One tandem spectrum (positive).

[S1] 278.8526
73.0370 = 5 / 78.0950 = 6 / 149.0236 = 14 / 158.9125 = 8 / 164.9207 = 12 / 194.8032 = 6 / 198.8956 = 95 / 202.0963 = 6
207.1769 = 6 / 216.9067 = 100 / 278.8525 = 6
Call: Likely inorganic or metal-containing ion. Eluted at 23 s.

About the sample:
Source given for the study: environmental samples
Mass spectrometer: Q Exactive
Method: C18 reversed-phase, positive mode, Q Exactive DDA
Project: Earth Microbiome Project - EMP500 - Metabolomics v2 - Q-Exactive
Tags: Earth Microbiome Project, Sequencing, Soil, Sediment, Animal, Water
